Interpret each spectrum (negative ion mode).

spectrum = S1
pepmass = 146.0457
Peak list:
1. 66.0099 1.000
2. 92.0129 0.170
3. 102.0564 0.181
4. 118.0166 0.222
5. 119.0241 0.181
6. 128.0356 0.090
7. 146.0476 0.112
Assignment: Ion formula C5H8NO4-; adduct and structure open. The spectrum may be mixed. Retention time: 5.9 min. CE 50.

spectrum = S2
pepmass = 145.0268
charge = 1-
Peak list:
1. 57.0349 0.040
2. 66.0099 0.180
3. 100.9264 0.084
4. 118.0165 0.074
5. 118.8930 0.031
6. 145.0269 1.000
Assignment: C5HN6-; most likely C5H2N6 as [M-H]-. No structure assigned. Retention time: 5.9 min. CE 40.

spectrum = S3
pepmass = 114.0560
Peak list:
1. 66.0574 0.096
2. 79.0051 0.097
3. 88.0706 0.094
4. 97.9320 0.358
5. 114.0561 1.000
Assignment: Ion formula probably C5H8NO2-. Retention time: 5.9 min. CE 40.

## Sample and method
Acquired on: Thermo Orbitrap Exploris 120
Sample metadata: run type: pooled QC; chromatography: HILIC; Atlantis Premier BEH Z-HILIC Column (2.1 × 100 mm, 1.7 μm); material: Colon
Study: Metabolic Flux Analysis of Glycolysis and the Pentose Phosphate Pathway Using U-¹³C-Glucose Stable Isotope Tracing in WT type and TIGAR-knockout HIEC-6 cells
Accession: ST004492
